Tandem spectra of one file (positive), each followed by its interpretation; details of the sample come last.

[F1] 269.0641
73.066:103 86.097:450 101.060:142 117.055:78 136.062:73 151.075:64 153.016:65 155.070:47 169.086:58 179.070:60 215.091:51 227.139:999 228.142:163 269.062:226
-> By mass alone: 117.055 C5H9O3+, 101.060 C5H9O2+. No formula scored well. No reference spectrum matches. Observed at 163 s.

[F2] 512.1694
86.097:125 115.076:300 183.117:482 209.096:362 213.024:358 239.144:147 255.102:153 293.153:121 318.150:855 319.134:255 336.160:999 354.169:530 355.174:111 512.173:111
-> By mass alone: 115.076 C6H11O2+. Candidate ion formulas, none certain: C22H30N3O9S+, score 0.14. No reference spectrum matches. Observed at 175 s.

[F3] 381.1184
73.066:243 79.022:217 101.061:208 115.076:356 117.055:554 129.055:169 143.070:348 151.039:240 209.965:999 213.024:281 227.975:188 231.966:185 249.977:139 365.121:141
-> By mass alone: 129.055 C6H9O3+, 117.055 C5H9O3+, 115.076 C6H11O2+, 101.061 C5H9O2+, 73.066 C4H9O+. No formula scored well. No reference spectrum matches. Observed at 176 s.

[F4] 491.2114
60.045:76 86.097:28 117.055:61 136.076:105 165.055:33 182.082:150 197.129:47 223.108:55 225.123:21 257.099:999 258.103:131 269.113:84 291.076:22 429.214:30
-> By mass alone: 136.076 C8H10NO+, 117.055 C5H9O3+. No formula scored well. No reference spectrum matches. Observed at 180 s.

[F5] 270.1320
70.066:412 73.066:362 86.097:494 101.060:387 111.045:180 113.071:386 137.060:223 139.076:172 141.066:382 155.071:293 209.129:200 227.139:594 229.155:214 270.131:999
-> By mass alone: 113.071 C5H9N2O+, 101.060 C5H9O2+, 86.097 C5H12N+. Possible markers: 86.097 (leucine or isoleucine immonium). No formula scored well. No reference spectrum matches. Observed at 181 s.

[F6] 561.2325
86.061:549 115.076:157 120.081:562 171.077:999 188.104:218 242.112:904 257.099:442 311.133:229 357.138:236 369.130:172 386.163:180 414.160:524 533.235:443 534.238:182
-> By mass alone: 171.077 C7H11N2O3+, 120.081 C8H10N+, 115.076 C6H11O2+, 86.061 C4H8NO+. Possible markers: 120.081 (phenylalanine immonium). No formula scored well. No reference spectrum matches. Observed at 181 s.

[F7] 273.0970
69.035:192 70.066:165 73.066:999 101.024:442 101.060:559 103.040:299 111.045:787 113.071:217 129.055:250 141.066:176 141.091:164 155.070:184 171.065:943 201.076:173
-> Mass differences fit C6H10O5 to 111.045. By mass alone: 141.066 C6H9N2O2+, 129.055 C6H9O3+, 113.071 C5H9N2O+, 111.045 C6H7O2+, 103.040 C4H7O3+, 101.060 C5H9O2+, 101.024 C4H5O3+. No formula scored well. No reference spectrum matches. Observed at 181 s.

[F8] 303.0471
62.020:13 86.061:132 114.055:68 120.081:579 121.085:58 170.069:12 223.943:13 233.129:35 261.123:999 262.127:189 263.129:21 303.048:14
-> By mass alone: 114.055 C5H8NO2+, 86.061 C4H8NO+. No formula scored well. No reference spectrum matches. Observed at 185 s.

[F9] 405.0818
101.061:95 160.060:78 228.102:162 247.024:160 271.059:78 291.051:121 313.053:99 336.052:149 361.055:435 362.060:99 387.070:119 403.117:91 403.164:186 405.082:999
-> By mass alone: 101.061 C5H9O2+. No formula scored well. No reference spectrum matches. Observed at 187 s.

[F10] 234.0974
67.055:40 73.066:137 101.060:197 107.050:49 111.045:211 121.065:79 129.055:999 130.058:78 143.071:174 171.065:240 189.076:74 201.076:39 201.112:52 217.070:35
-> C9H16NO6+; most likely C9H12O6 as [M+NH4]+. No structure assigned. Observed at 188 s.
Assigned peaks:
- 73.066 C4H9O+
- 101.060 C5H9O2+
- 107.050 C7H7O+
- 111.045 C6H7O2+
- 121.065 C8H9O+
- 129.055 C6H9O3+
- 143.071 C7H11O3+ loss of C2H5NO3
- 171.065 C8H11O4+ loss of CH5NO2
- 189.076 C8H13O5+ loss of CH3NO

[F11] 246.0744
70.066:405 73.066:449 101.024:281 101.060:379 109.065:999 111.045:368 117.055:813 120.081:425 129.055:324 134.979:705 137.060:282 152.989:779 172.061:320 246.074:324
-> By mass alone: 129.055 C6H9O3+, 120.081 C8H10N+, 117.055 C5H9O3+, 111.045 C6H7O2+, 109.065 C7H9O+, 101.060 C5H9O2+, 101.024 C4H5O3+. Possible markers: 120.081 (phenylalanine immonium). No formula scored well. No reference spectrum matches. Observed at 194 s.

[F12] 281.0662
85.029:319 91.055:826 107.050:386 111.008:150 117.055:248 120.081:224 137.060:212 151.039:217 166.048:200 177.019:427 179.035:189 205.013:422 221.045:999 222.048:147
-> Candidate ion formulas, none certain: C13H13O7+, score 0.85. Top candidate: [M+H]+ of C13H12O7. Assuming C13H13O7+: fragment formulas: 221.045 C11H9O5+, 179.035 C9H7O4+, 177.019 C9H5O4+, 151.039 C8H7O3+, 137.060 C8H9O2+, 117.055 C5H9O3+, 111.008 C5H3O3+, 107.050 C7H7O+, 91.055 C7H7+, 85.029 C4H5O2+. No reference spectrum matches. Observed at 202 s.

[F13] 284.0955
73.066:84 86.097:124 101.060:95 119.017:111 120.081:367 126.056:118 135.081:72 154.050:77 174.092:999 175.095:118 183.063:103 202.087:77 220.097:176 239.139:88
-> By mass alone: 135.081 C9H11O+, 126.056 C6H8NO2+, 120.081 C8H10N+, 101.060 C5H9O2+, 86.097 C5H12N+. Possible markers: 120.081 (phenylalanine immonium). Candidate ion formulas, none certain: C13H18NO4S+, score 0.11. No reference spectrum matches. Observed at 202 s.

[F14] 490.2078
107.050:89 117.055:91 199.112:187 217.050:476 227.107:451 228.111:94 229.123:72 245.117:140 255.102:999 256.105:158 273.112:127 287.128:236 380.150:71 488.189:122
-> By mass alone: 117.055 C5H9O3+, 107.050 C7H7O+. No formula scored well. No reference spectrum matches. Observed at 210 s.

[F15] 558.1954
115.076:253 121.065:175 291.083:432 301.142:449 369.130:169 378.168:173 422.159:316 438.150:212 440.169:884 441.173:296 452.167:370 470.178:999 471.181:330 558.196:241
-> By mass alone: 121.065 C8H9O+, 115.076 C6H11O2+. No formula scored well. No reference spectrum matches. Observed at 210 s.

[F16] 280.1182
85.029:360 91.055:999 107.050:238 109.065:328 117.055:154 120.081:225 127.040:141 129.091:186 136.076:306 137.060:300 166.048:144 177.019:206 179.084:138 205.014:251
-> Tentative composition C14H18NO5+. Observed at 211 s.
Assigned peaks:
- 85.029 C4H5O2+
- 91.055 C7H7+
- 107.050 C7H7O+
- 109.065 C7H9O+
- 117.055 C5H9O3+
- 120.081 C8H10N+
- 127.040 C6H7O3+
- 129.091 C7H13O2+
- 136.076 C8H10NO+
- 137.060 C8H9O2+
- 177.019 C9H5O4+

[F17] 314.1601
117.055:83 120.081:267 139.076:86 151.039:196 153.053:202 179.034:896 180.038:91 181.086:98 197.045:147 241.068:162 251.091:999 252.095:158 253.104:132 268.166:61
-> Tentative composition C15H24NO6+. Observed at 214 s.
Assigned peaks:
- 117.055 C5H9O3+
- 120.081 C8H10N+
- 139.076 C8H11O2+
- 151.039 C8H7O3+
- 181.086 C10H13O3+
- 197.045 C9H9O5+
- 251.091 C13H15O5+ loss of C2H9NO

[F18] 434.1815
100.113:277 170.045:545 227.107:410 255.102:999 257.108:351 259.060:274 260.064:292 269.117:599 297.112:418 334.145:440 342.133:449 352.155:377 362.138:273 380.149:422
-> By mass alone: 100.113 C6H14N+. No formula scored well. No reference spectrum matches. Observed at 214 s.

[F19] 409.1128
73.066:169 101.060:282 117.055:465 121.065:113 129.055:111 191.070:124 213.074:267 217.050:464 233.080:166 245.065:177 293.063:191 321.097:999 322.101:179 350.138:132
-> By mass alone: 129.055 C6H9O3+, 121.065 C8H9O+, 117.055 C5H9O3+, 101.060 C5H9O2+. No formula scored well. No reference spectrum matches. Observed at 215 s.

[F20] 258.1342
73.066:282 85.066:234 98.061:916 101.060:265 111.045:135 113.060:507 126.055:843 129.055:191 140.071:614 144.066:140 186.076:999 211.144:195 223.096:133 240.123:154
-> Tentative composition C12H20NO5+. Observed at 216 s.
Assigned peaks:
- 73.066 C4H9O+
- 85.066 C5H9O+
- 98.061 C5H8NO+
- 101.060 C5H9O2+
- 111.045 C6H7O2+
- 113.060 C6H9O2+
- 126.055 C6H8NO2+
- 129.055 C6H9O3+
- 140.071 C7H10NO2+
- 144.066 C6H10NO3+
- 186.076 C8H12NO4+ loss of C4H8O
- 240.123 C12H18NO4+ loss of H2O

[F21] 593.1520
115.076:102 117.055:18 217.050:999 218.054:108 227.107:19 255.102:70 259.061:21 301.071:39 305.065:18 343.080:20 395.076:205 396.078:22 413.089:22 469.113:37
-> By mass alone: 115.076 C6H11O2+. Candidate ion formulas, none certain: C31H26N2NaO9+, score 0.09. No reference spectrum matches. Observed at 220 s.

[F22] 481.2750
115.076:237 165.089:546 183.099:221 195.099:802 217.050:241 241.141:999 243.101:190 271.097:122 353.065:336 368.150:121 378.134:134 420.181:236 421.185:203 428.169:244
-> Possibly a dimer of the ion at 241.141. By mass alone: 115.076 C6H11O2+. No formula scored well. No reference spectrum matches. Observed at 223 s.

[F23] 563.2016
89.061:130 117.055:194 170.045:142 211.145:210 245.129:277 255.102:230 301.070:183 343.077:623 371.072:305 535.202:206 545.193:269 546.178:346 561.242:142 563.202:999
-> Mass differences fit NH3 to 546.178, H2O to 545.193. By mass alone: 117.055 C5H9O3+, 89.061 C4H9O2+. Possible markers: 89.061 (polyethylene glycol unit). No formula scored well. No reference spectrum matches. Observed at 225 s.

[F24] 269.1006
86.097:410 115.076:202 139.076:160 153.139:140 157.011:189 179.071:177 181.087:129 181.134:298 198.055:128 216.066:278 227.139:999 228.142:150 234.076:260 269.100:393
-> By mass alone: 115.076 C6H11O2+, 86.097 C5H12N+. Possible markers: 86.097 (leucine or isoleucine immonium). No formula scored well. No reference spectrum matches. Observed at 229 s.

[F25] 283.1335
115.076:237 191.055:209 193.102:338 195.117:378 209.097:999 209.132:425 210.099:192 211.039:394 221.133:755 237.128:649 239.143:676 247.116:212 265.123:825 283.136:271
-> By mass alone: 115.076 C6H11O2+. No formula scored well. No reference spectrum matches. Observed at 231 s.

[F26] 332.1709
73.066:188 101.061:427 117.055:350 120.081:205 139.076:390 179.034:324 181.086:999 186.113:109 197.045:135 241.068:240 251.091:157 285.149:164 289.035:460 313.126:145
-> Tentative composition C15H26NO7+. Another ion of the same compound would help confirm this. Observed at 233 s.
Assigned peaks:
- 73.066 C4H9O+
- 101.061 C5H9O2+
- 117.055 C5H9O3+
- 120.081 C8H10N+
- 139.076 C8H11O2+
- 179.034 C9H7O4+
- 181.086 C10H13O3+
- 186.113 C9H16NO3+
- 251.091 C13H15O5+ loss of C2H11NO2

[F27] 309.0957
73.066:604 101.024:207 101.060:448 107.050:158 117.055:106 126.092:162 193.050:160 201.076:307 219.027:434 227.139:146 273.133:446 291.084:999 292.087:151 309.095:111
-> Tentative composition C13H18NaO7+. Another ion of the same compound would help confirm this. Observed at 234 s.
Assigned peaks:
- 73.066 C4H9O+
- 101.024 C4H5O3+
- 101.060 C5H9O2+
- 107.050 C7H7O+
- 117.055 C5H9O3+
- 193.050 C10H9O4+
- 201.076 C9H13O5+
- 219.027 C9H8NaO5+ loss of C4H10O2
- 291.084 C13H16NaO6+ loss of H2O
- 309.095 C13H18NaO7+ (precursor)

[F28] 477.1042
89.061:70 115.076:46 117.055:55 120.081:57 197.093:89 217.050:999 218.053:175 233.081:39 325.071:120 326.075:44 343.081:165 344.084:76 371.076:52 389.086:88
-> By mass alone: 120.081 C8H10N+, 117.055 C5H9O3+, 89.061 C4H9O2+. No formula scored well. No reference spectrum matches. Observed at 234 s.

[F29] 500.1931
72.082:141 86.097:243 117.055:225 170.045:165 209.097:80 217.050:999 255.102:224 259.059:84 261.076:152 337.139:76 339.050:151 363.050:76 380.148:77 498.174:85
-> By mass alone: 117.055 C5H9O3+, 86.097 C5H12N+. Possible markers: 86.097 (leucine or isoleucine immonium). Candidate ion formulas, none certain: C26H30NO9+, score 0.10. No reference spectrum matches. Observed at 237 s.

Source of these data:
Sample origin: Fusarium fujikuroi
Acquired on: Q Exactive
Sample metadata: material: culture extract; medium: low-nitrogen ICI medium (6 mM NH4NO3); treatment: conditioned medium of R. solanacearum ΔrmyA mutant (no ralsolamycin)
Data set: Fusarium
Repository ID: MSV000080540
